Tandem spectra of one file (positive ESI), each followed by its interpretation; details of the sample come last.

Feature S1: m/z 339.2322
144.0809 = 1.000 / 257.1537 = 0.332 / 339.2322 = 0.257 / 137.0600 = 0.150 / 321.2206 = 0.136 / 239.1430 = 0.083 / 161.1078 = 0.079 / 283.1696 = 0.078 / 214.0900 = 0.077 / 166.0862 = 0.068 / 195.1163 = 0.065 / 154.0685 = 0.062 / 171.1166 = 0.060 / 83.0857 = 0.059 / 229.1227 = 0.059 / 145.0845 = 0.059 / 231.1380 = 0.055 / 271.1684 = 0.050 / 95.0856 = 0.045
Tentative composition C23H31O2+. This scan alone may not settle the call. Much of the strong signal is not assigned to this ion. It comes off at 255 s.

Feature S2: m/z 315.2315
315.2321 = 1.000 <C21H31O2+ precursor> / 269.1900 = 0.327 <C19H25O+ loss of C2H6O> / 297.2212 = 0.239 <C21H29O+ loss of H2O> / 107.0855 = 0.229 <C8H11+> / 95.0854 = 0.227 <C7H11+> / 81.0702 = 0.220 <C6H9+> / 159.1171 = 0.196 <C12H15+> / 93.0699 = 0.184 <C7H9+> / 147.1171 = 0.179 <C11H15+> / 145.1013 = 0.179 <C11H13+> / 251.1790 = 0.168 <C19H23+ loss of C2H8O2> / 119.0859 = 0.165 <C9H11+> / 135.1172 = 0.161 <C10H15+> / 105.0700 = 0.160 <C8H9+> / 209.1323 = 0.153 / 109.1013 = 0.152 <C8H13+> / 121.1012 = 0.142 <C9H13+> / 279.2106 = 0.141 <C21H27+ loss of 2 H2O> / 133.1013 = 0.134 <C10H13+> / 161.1326 = 0.132 <C12H17+> / 199.1485 = 0.112 <C15H19+> / 157.1013 = 0.112 <C12H13+> / 173.1330 = 0.111 <C13H17+> / 171.1175 = 0.108 <C13H15+> / 297.1851 = 0.107 / 197.1332 = 0.107 <C15H17+> / 149.1327 = 0.102 <C11H17+> / 211.1483 = 0.095 <C16H19+>
[M+H-H2O]+ of C21H32O3; best candidate, uncertain: Alfaxalone, CC(=O)C1CCC2C3CCC4CC(O)CCC4(C)C3C(=O)CC12C. Estimated probability 0.51. It comes off at 259 s.
Ranked candidates: Alfaxalone, CC(=O)C1CCC2C3CCC4CC(O)CCC4(C)C3C(=O)CC12C as [M+H-H2O]+ (51%); 16-Dehydropregnenolone, CC(=O)C1=CCC2C3CC=C4CC(O)CCC4(C)C3CCC12C as [M+H]+ (10%); CC(=O)C1=CC(O)C2C3CCC4CC(O)CCC4(C)C3CCC12C as [M+H-H2O]+ (9%); CC(=O)C12OC1CC1C3CCC4CC(O)CCC4(C)C3CCC12C as [M+H-H2O]+ (7%); something else (23%)

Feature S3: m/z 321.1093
321.1099 = 1.000 <C18H18NaO4+ precursor> / 149.0962 = 0.275 <C10H13O+> / 95.0858 = 0.067 <C7H11+> / 257.1890 = 0.062 / 275.2016 = 0.062 / 189.1272 = 0.060 / 121.1013 = 0.050 <C9H13+> / 303.1948 = 0.049 / 159.1169 = 0.048 <C12H15+> / 303.1581 = 0.045 / 145.1016 = 0.042 <C11H13+> / 93.0700 = 0.037 <C7H9+> / 157.1018 = 0.036 <C12H13+> / 81.0703 = 0.035 <C6H9+> / 83.0861 = 0.035 <C6H11+> / 109.1011 = 0.035 <C8H13+> / 187.1480 = 0.034 / 169.1020 = 0.033 <C13H13+> / 229.1963 = 0.033 / 198.1380 = 0.031 / 107.0853 = 0.031 <C8H11+> / 105.0704 = 0.030 <C8H9+> / 135.0810 = 0.030 <C9H11O+> / 104.8460 = 0.030
Tentative composition C18H18NaO4+. This scan alone may not settle the call. Estimated probability 0.69. It comes off at 257 s.
Ranked candidates for C18H18O4 [M+Na]+: metochalcone, COc1ccc(C=CC(=O)c2ccc(OC)cc2OC)cc1 (21%); 5,7-dimethoxy-8-methyl-2-phenyl-2,3-dihydrochromen-4-one, COc1cc(OC)c2c(c1C)OC(c1ccccc1)CC2=O (3%); something else (76%)

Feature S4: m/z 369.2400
225.1637 = 1.000 <C17H21+> / 369.2437 = 0.859 <C24H33O3+ precursor> / 351.2330 = 0.809 <C24H31O2+ loss of H2O> / 157.1017 = 0.632 <C12H13+> / 143.0859 = 0.385 <C11H11+> / 268.0610 = 0.382 / 333.2214 = 0.329 <C24H29O+ loss of 2 H2O> / 169.1014 = 0.300 <C13H13+> / 95.0855 = 0.293 <C7H11+> / 223.1482 = 0.269 <C17H19+> / 119.0856 = 0.248 <C9H11+> / 81.0702 = 0.220 <C6H9+> / 133.1016 = 0.189 <C10H13+> / 145.1013 = 0.112 <C11H13+> / 227.1433 = 0.110 <C16H19O+> / 159.1170 = 0.107 <C12H15+> / 183.1174 = 0.107 <C14H15+> / 131.0859 = 0.106 <C10H11+> / 209.1324 = 0.102 <C16H17+> / 109.1016 = 0.100 <C8H13+> / 93.0700 = 0.097 <C7H9+> / 105.0700 = 0.096 <C8H9+> / 171.1171 = 0.090 <C13H15+> / 67.0545 = 0.088 <C5H7+> / 197.1322 = 0.087 <C15H17+> / 123.0811 = 0.087 <C8H11O+> / 352.2394 = 0.086 / 121.1016 = 0.085 <C9H13+>
Tentative composition C24H33O3+. Estimated probability 0.78. It comes off at 260 s.

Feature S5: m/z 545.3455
545.3453 = 1.000 <C30H50NaO7+ precursor> / 105.0336 = 0.193 <C7H5O+> / 527.3381 = 0.061 / 267.0872 = 0.037 <C13H15O6+> / 107.0491 = 0.036 <C7H7O+> / 140.0686 = 0.035 / 135.1176 = 0.022 <C10H15+> / 343.2255 = 0.020 <C20H32NaO3+> / 361.2356 = 0.020 <C20H34NaO4+> / 271.2311 = 0.019 / 212.0053 = 0.018 / 461.2892 = 0.018 / 189.8620 = 0.018 / 76.0142 = 0.018 / 191.1057 = 0.018 / 519.9299 = 0.017 / 288.8746 = 0.017 / 77.0666 = 0.016
Tentative composition C30H50NaO7+. This scan alone may not settle the call. Estimated probability 0.62. It comes off at 255 s.

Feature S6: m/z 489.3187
489.3185 = 1.000 <C27H46NaO6+ precursor> / 109.1009 = 0.115 <C8H13+> / 95.0855 = 0.102 <C7H11+> / 123.1167 = 0.095 <C9H15+> / 81.0700 = 0.091 <C6H9+> / 107.0857 = 0.090 <C8H11+> / 80.9481 = 0.087 / 125.0960 = 0.069 <C8H13O+> / 109.0648 = 0.066 <C7H9O+> / 135.0804 = 0.066 <C9H11O+> / 135.1167 = 0.065 <C10H15+> / 157.1009 = 0.063 <C12H13+> / 121.1013 = 0.062 <C9H13+> / 133.1012 = 0.062 <C10H13+> / 159.1168 = 0.060 <C12H15+> / 383.3113 = 0.056 / 180.1030 = 0.055 / 93.0704 = 0.053 <C7H9+> / 83.0865 = 0.050 <C6H11+>
C27H46NaO6+; most likely C27H46O6 as [M+Na]+. No structure assigned. This scan alone may not settle the call. Estimated probability 0.91. It comes off at 261 s.

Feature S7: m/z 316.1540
159.1170 = 1.000 <C12H15+> / 269.1904 = 0.680 / 133.0648 = 0.578 <C9H9O+> / 107.0854 = 0.502 <C8H11+> / 270.1921 = 0.480 / 107.0495 = 0.424 <C7H7O+> / 81.0698 = 0.387 <C6H9+> / 133.1013 = 0.360 <C10H13+> / 147.1172 = 0.346 <C11H15+> / 253.1951 = 0.330 / 105.0702 = 0.318 <C8H9+> / 271.2051 = 0.317 / 121.1011 = 0.306 <C9H13+> / 175.1119 = 0.305 <C12H15O+> / 297.1841 = 0.301 / 95.0856 = 0.288 <C7H11+> / 145.1012 = 0.280 <C11H13+> / 147.0805 = 0.276 <C10H11O+> / 197.1328 = 0.258 <C15H17+> / 135.1169 = 0.245 <C10H15+> / 119.0855 = 0.242 <C9H11+> / 223.1484 = 0.240 <C17H19+ loss of CH3NO4> / 161.1325 = 0.234 <C12H17+> / 157.1015 = 0.233 <C12H13+> / 149.0963 = 0.228 <C10H13O+> / 171.1173 = 0.218 <C13H15+> / 109.1015 = 0.216 <C8H13+> / 131.0854 = 0.213 <C10H11+>
[M+NH4]+ of C18H18O4; best candidate, uncertain: Enterolactone, O=C1OCC(Cc2cccc(O)c2)C1Cc1cccc(O)c1. This scan alone may not settle the call. Estimated probability 0.53. It comes off at 257 s.
Ranked candidates for C18H18O4 [M+NH4]+: Enterolactone, O=C1OCC(Cc2cccc(O)c2)C1Cc1cccc(O)c1 (53%); 4,4-bis[(3-hydroxyphenyl)methyl]oxolan-2-one, O=C1CC(Cc2cccc(O)c2)(Cc2cccc(O)c2)CO1 (8%); something else (39%)

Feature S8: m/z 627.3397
377.1712 = 1.000 <C19H25N2O6+> / 502.2557 = 0.293 <C26H36N3O7+> / 180.1023 = 0.186 <C10H14NO2+> / 466.2337 = 0.153 <C26H32N3O5+> / 359.1593 = 0.141 <C19H23N2O5+> / 378.1746 = 0.112 / 126.0916 = 0.099 <C7H12NO+> / 484.2462 = 0.042 / 166.0857 = 0.041 <C9H12NO2+> / 83.0859 = 0.040 / 303.1683 = 0.034 / 301.1559 = 0.032 / 471.0761 = 0.031 / 184.0979 = 0.030
Tentative composition C33H47N4O8+. Estimated probability 0.63. It comes off at 258 s.

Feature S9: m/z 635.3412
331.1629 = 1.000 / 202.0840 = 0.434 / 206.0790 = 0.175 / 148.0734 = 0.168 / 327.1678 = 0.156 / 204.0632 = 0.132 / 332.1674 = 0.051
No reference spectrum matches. Formula candidates: C33H48N4NaO7+ (score 0.13, explains 100%). It comes off at 257 s.

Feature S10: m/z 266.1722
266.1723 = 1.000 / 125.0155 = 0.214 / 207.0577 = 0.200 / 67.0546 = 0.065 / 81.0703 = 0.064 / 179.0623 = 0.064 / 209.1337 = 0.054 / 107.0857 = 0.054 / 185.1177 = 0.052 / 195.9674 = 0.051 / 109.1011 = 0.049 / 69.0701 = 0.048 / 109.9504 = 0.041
Tentative composition C13H25NNaO3+. This ion alone may not settle the call. It comes off at 260 s.

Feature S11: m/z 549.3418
300.1828 = 1.000 <C18H24N2O2+•> / 299.1751 = 0.433 <C18H23N2O2+> / 549.3417 = 0.224 <C32H45N4O4+ precursor> / 301.1874 = 0.113 / 425.2673 = 0.089 / 424.2595 = 0.076 <C25H34N3O3+> / 227.1545 = 0.036
Tentative composition C32H45N4O4+. This scan alone may not settle the call. Estimated probability 0.89. It comes off at 256 s.

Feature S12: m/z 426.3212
355.2635 = 1.000 <C24H35O2+ loss of H9NO3> / 373.2741 = 0.360 <C24H37O3+ loss of 2 H2O + NH3> / 159.1169 = 0.180 <C12H15+> / 161.1324 = 0.142 <C12H17+> / 356.2667 = 0.140 / 81.0701 = 0.104 <C6H9+> / 147.1167 = 0.099 <C11H15+> / 337.2525 = 0.086 <C24H33O+ loss of H11NO4> / 185.1328 = 0.081 <C14H17+> / 313.2166 = 0.076 <C21H29O2+> / 301.2165 = 0.076 / 95.0856 = 0.073 <C7H11+> / 119.0856 = 0.070 <C9H11+> / 133.1012 = 0.070 <C10H13+> / 173.1327 = 0.064 <C13H17+> / 105.0698 = 0.063 <C8H9+> / 145.1010 = 0.063 <C11H13+> / 121.1011 = 0.062 <C9H13+> / 135.1169 = 0.059 <C10H15+> / 199.1487 = 0.059 <C15H19+> / 107.0856 = 0.058 <C8H11+> / 99.0440 = 0.052 <C5H7O2+> / 187.1475 = 0.051 <C14H19+> / 213.1641 = 0.050 <C16H21+> / 93.0700 = 0.049 <C7H9+> / 193.1228 = 0.048 <C12H17O2+> / 109.1011 = 0.043 <C8H13+> / 181.1221 = 0.040 <C11H17O2+>
Likely Muricholic acid, CC(CCC(=O)O)C1CCC2C3C(O)C(O)C4CC(O)CCC4(C)C3CCC12C (C24H40O5, [M+NH4]+). Class: Steroids and steroid derivatives. Estimated probability 0.72. It comes off at 259 s.
Ranked candidates for C24H40O5 [M+NH4]+: Muricholic acid, CC(CCC(=O)O)C1CCC2C3C(O)C(O)C4CC(O)CCC4(C)C3CCC12C (72%); CC(CCC(=O)O)C1CCC2C3C(O)CC4CC(O)CCC4(C)C3C(O)CC12C (5%); something else (23%)

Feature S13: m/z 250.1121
182.0497 = 1.000 <C6H8N5S+ loss of C5H8> / 250.1121 = 0.439 <C11H16N5S+ precursor> / 194.0495 = 0.183 <C7H8N5S+ loss of C4H8> / 69.0703 = 0.154 <C5H9+> / 95.0857 = 0.065 <C7H11+> / 159.0804 = 0.045 / 81.0703 = 0.042 <C6H9+> / 203.1441 = 0.036 / 209.1335 = 0.035 / 109.1011 = 0.032 / 105.0697 = 0.030
[M+H]+ of C11H15N5S; best candidate, uncertain: N-(3-methylbut-2-enyl)-2-methylsulfanyl-7H-purin-6-amine, CSc1nc(NCC=C(C)C)c2[nH]cnc2n1. Estimated probability 0.59. It comes off at 254 s.
Ranked candidates for C11H15N5S [M+H]+: N-(3-methylbut-2-enyl)-2-methylsulfanyl-7H-purin-6-amine, CSc1nc(NCC=C(C)C)c2[nH]cnc2n1 (59%); something else (41%)

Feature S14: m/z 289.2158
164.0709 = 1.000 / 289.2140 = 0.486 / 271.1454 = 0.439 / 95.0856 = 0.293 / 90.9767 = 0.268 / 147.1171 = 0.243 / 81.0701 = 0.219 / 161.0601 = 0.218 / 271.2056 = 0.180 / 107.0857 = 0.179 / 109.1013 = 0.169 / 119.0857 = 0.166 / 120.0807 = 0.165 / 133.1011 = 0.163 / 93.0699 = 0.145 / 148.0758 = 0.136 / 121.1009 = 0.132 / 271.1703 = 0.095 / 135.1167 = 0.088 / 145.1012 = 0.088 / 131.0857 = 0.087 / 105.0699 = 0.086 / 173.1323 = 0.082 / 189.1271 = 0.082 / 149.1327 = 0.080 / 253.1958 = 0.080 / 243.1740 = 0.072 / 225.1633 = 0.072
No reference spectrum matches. No confident formula. Losses from the precursor: H2O to 271.2056. Low-mass fragments fit 173.1323 C13H17+, 149.1327 C11H17+, 147.1171 C11H15+, 145.1012 C11H13+, 135.1167 C10H15+, 133.1011 C10H13+, 131.0857 C10H11+, 121.1009 C9H13+, 119.0857 C9H11+, 109.1013 C8H13+, 107.0857 C8H11+, 105.0699 C8H9+, 95.0856 C7H11+, 93.0699 C7H9+, 81.0701 C6H9+. It comes off at 260 s.

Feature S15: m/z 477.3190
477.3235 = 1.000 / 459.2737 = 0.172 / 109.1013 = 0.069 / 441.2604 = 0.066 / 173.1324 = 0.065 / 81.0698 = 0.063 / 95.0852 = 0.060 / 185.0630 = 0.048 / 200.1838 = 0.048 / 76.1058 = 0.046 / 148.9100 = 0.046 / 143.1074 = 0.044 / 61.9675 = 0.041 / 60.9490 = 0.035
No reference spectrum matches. No confident formula. Low-mass fragments fit 173.1324 C13H17+, 109.1013 C8H13+, 95.0852 C7H11+, 81.0698 C6H9+. It comes off at 260 s.

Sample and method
Organism: Rattus norvegicus
Mass spectrometer: Q Exactive
Preparation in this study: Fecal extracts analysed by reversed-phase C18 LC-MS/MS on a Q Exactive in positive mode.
Setting: chronic disruption of rhythms
Material: feces
Treatment: control diet
Title: ONR Primary - Rat - fecal
